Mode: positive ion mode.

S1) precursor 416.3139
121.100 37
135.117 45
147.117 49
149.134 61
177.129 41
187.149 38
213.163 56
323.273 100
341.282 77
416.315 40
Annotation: Likely Glycolithocholic acid, CC(CCC(=O)NCC(=O)O)C1CCC2C3CCC4CC(O)CCC4(C)C3CCC12C or a close isomer (C26H43NO4, [M+H-H2O]+). Class: Steroids and steroid derivatives. (p = 0.81). Observed at 5.8 min.
Chance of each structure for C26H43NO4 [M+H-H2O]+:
  Glycolithocholic acid, CC(CCC(=O)NCC(=O)O)C1CCC2C3CCC4CC(O)CCC4(C)C3CCC12C 0.18
  other 0.82
Assigned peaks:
  416.315 = C26H42NO3+ (precursor)
  341.282 = C24H37O+ loss of C2H5NO2
  323.273 = C24H35+ loss of C2H7NO3
  213.163 = C16H21+
  187.149 = C14H19+
  177.129 = C12H17O+
  149.134 = C11H17+
  147.117 = C11H15+
  135.117 = C10H15+
  121.100 = C9H13+

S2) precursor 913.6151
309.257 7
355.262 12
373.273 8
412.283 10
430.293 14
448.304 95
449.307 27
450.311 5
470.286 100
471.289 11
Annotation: Best ion formula, uncertain: C52H85N2O11+. A better scan would help confirm this. (p = 0.75). Observed at 4.8 min.
Assigned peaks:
  448.304 = C26H42NO5+
  430.293 = C26H40NO4+
  412.283 = C26H38NO3+
  373.273 = C24H37O3+
  309.257 = C23H33+

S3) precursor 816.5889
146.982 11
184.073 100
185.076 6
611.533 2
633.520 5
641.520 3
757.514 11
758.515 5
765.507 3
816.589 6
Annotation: Best ion formula, uncertain: C46H84NNaO7P+. Class: Glycerophospholipids. (p = 0.85). Observed at 8.7 min.
Assigned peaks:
  816.589 = C46H84NNaO7P+ (precursor)
  757.514 = C43H75NaO7P+ loss of C3H9N
  146.982 = C2H5NaO4P+

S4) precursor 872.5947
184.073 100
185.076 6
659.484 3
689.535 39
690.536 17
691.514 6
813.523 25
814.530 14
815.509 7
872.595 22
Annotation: Best ion formula, uncertain: C49H88KNO7P+. Another ion of the same compound would help confirm this. (p = 0.68). Observed at 7.7 min.
Assigned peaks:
  872.595 = C49H88KNO7P+ (precursor)
  813.523 = C46H79KO7P+ loss of C3H9N

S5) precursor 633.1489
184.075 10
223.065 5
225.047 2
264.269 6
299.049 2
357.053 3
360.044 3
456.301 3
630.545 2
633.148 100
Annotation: Likely siloxane background ion. A better scan would help confirm this. (p = 0.93). Observed at 8.2 min.

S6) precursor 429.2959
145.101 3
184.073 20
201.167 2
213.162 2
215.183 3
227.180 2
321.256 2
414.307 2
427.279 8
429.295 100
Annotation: Unassigned. Observed at 6.5 min.

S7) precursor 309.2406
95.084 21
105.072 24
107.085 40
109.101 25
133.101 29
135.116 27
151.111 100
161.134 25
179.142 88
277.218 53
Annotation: A weak lead: FA 19:3;O, C19H32O3, [M+H]+. A better scan would help confirm this. (p = 0.52). Observed at 7.0 min.
Assigned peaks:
  277.218 = C18H29O2+ loss of CH4O
  179.142 = C12H19O+
  161.134 = C12H17+
  151.111 = C10H15O+
  135.116 = C10H15+
  133.101 = C10H13+
  109.101 = C8H13+
  107.085 = C8H11+
  95.084 = C7H11+

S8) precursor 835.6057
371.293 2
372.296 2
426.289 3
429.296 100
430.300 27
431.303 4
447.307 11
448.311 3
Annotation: Best ion formula, uncertain: C50H84NaO8+. Class: Steroids and steroid derivatives. (p = 0.69). Observed at 6.5 min.

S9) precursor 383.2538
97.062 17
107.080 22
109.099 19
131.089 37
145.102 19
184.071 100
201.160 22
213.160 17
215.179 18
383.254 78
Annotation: By mass alone: 107.080 C3H11N2O2+. Observed at 7.1 min.

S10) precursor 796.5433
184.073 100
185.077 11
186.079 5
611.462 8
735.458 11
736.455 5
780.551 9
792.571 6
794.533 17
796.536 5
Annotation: Best ion formula, uncertain: C42H80NNaO9P+. (p = 0.64). Observed at 7.7 min.

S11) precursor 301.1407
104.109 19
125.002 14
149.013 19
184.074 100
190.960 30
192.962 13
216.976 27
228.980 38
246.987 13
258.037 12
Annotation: Reads as calcium adduct ion (CaC10H26N2O4Na+). (p = 0.57). Observed at 6.4 min.

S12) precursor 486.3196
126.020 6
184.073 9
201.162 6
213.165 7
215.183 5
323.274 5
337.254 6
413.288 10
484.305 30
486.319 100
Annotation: No confident match or formula. Observed at 5.5 min.

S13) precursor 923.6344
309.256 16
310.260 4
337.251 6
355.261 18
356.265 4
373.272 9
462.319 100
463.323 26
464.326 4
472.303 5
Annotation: Best ion formula, uncertain: C54H87N2O10+. Another ion of the same compound would help confirm this. (p = 0.75). Observed at 5.2 min.
Assigned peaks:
  337.251 = C24H33O+
  309.256 = C23H33+

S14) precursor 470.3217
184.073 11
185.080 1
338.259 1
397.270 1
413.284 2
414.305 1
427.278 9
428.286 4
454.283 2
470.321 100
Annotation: Best ion formula, uncertain: C22H49NO7P+. Another ion of the same compound would help confirm this. (p = 0.63). Observed at 6.3 min.
Assigned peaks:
  470.321 = C22H49NO7P+ (precursor)
  427.278 = C20H44O7P+ loss of C2H5N
  397.270 = C19H42O6P+ loss of C3H7NO
  185.080 = C9H13O4+

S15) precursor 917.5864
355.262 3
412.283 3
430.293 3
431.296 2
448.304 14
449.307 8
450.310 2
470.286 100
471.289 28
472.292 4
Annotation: Best ion formula, uncertain: C52H82N2NaO10+. (p = 0.72). Observed at 4.8 min.

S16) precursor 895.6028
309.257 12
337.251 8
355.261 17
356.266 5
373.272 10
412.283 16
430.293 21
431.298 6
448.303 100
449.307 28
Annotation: Best ion formula, uncertain: C52H83N2O10+. Class: Steroids and steroid derivatives. (p = 0.84). Observed at 5.0 min.
Assigned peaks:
  430.293 = C26H40NO4+
  412.283 = C26H38NO3+
  309.257 = C23H33+

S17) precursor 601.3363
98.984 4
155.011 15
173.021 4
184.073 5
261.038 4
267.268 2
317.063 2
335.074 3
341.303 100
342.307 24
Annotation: Likely the lipid LPI 18:0 (C27H53O12P, [M+H]+). (p = 0.78). Observed at 6.7 min.
Assigned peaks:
  341.303 = C21H41O3+
  155.011 = C3H8O5P+
  98.984 = H4O4P+

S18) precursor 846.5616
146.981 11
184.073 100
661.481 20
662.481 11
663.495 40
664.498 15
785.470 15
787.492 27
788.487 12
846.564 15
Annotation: Best ion formula, uncertain: C46H82NNaO9P+. The call may need more than this one scan. (p = 0.70). Observed at 8.2 min.
Assigned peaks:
  846.564 = C46H82NNaO9P+ (precursor)
  788.487 = C42H72NNaO9P+ loss of C4H10
  787.492 = C43H73NaO9P+ loss of C3H9N
  146.981 = C2H5NaO4P+

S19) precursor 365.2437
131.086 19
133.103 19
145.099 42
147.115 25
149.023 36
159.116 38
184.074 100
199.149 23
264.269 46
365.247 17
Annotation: By mass alone: 131.086 C10H11+. Observed at 7.9 min.

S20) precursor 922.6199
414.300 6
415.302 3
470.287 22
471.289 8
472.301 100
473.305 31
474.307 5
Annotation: The ion is C52H86N2NaO10+. The selected precursor is its M+1 isotope peak. (p = 0.96). Observed at 5.1 min.

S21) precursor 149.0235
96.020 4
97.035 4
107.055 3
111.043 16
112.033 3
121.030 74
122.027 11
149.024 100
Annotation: The ion is C8H5O3+. A better scan would help confirm this. Observed at 4.9 min.

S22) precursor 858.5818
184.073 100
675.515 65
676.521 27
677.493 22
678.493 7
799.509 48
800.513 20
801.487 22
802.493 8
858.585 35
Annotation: Likely formula C46H84NO11P ([M+H]+, ion C46H85NO11P+). A better scan would help confirm this. (p = 0.74). Observed at 7.3 min.
Assigned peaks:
  858.585 = C46H85NO11P+ (precursor)
  799.509 = C43H76O11P+ loss of C3H9N

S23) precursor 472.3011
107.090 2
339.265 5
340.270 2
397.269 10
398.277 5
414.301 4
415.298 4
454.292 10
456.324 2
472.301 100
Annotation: Tentatively glycodeoxycholic acid, CC(CCC(=O)NCC(=O)O)C1CCC2C3CCC4CC(O)CCC4(C)C3CC(O)C12C or a related isomer (C26H43NO5, [M+Na]+). Class: Steroids and steroid derivatives. (p = 0.70). Observed at 5.2 min.
Chance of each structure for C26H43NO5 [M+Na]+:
  glycodeoxycholic acid, CC(CCC(=O)NCC(=O)O)C1CCC2C3CCC4CC(O)CCC4(C)C3CC(O)C12C 0.27
  other 0.73
Assigned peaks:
  472.301 = C26H43NNaO5+ (precursor)
  454.292 = C26H41NNaO4+ loss of H2O
  414.301 = C26H40NO3+ loss of H3NaO2
  397.269 = C24H38NaO3+ loss of C2H5NO2

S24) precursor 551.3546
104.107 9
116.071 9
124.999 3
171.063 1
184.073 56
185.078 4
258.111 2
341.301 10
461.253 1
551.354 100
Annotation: By mass alone: 116.071 C5H10NO2+, 104.107 C5H14NO+. Observed at 6.6 min.

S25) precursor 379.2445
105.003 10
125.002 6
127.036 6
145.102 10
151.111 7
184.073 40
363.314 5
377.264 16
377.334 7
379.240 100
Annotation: By mass alone: 145.102 C11H13+. Observed at 6.7 min.

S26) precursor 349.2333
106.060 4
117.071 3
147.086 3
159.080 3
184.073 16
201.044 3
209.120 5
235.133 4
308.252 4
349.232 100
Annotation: Not annotated. Observed at 6.3 min.

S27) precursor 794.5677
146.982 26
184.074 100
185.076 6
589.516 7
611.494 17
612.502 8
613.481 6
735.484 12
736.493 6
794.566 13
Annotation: Likely formula C45H80NO8P ([M+H]+, ion C45H81NO8P+). Class: Glycerophospholipids. A better scan would help confirm this. (p = 0.90). Observed at 8.7 min.
Assigned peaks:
  794.566 = C45H81NO8P+ (precursor)
  736.493 = C41H71NO8P+ loss of C4H10
  589.516 = C38H69O4+

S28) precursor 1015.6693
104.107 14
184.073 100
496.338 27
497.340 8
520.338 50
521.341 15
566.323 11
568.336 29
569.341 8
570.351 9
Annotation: A weak lead: LPC 17:1, C25H50NO7P, [2M+H]+. Another ion of the same compound would help confirm this. (p = 0.54). Observed at 5.9 min.
Assigned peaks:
  566.323 = C23H54NO10P2+
  104.107 = C5H14NO+

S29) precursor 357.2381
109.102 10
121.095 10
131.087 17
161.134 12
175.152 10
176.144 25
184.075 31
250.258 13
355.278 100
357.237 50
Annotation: By mass alone: 109.102 C8H13+. Observed at 6.9 min.

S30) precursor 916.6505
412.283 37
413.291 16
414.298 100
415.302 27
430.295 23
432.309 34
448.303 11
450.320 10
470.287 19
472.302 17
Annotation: Best ion formula, uncertain: C52H90N3O10+. Another ion of the same compound would help confirm this. (p = 0.73). Observed at 5.1 min.

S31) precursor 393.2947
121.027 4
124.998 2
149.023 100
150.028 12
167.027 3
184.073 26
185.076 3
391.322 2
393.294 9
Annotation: Likely formula C22H42O4 ([M+Na]+, ion C22H42NaO4+). Observed at 8.2 min.

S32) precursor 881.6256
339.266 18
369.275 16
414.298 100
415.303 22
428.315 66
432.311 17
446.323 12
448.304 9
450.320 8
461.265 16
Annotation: Tentatively CC(CCC(=O)NCC(=O)OC1CCC2(C)C(C1)CC(O)C1C2CCC2(C)C(C(C)CCC(=O)NCC(=O)O)CCC12)C1CCC2C3C(O)CC4CC(O)CCC4(C)C3CCC12C (C52H84N2O9, [M+H]+). Class: Steroids and steroid derivatives. A better scan would help confirm this. (p = 0.56). Observed at 5.6 min.
Chance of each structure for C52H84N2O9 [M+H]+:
  CC(CCC(=O)NCC(=O)OC1CCC2(C)C(C1)CC(O)C1C2CCC2(C)C(C(C)CCC(=O)NCC(=O)O)CCC12)C1CCC2C3C(O)CC4CC(O)CCC4(C)C3CCC12C 0.56
  CC(CCC(=O)NCC(=O)O)C1CCC2C3C(O)CC4CC(OC(=O)CNC(=O)CCC(C)C5CCC6C7CCC8CC(O)CCC8(C)C7CC(O)C56C)CCC4(C)C3CCC12C 0.07
  other 0.37
Assigned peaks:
  450.320 = C26H44NO5+
  448.304 = C26H42NO5+
  432.311 = C26H42NO4+
  428.315 = C27H42NO3+
  414.298 = C26H40NO3+

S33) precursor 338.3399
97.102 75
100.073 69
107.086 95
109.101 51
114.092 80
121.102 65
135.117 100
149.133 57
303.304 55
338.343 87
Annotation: Likely formula C22H43NO ([M+H]+, ion C22H44NO+). Class: Fatty Acyls. (p = 0.96). Observed at 8.3 min.
Assigned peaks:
  338.343 = C22H44NO+ (precursor)
  303.304 = C22H39+ loss of H2O + NH3
  149.133 = C11H17+
  135.117 = C10H15+
  121.102 = C9H13+
  114.092 = C6H12NO+
  109.101 = C8H13+
  107.086 = C8H11+
  97.102 = C7H13+

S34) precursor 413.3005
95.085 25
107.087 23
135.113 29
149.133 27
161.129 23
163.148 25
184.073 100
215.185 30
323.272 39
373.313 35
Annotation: By mass alone: 163.148 C12H19+, 149.133 C11H17+, 95.085 C7H11+. Observed at 7.5 min.

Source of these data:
Source given for the study: animalia
Instrument: maXis
Preparation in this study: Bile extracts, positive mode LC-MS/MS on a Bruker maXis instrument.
Method: positive mode LC-MS/MS, maXis
Material: bile
Project: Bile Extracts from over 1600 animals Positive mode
Tags: Bile Acids, Animals, Bile Salts
MassIVE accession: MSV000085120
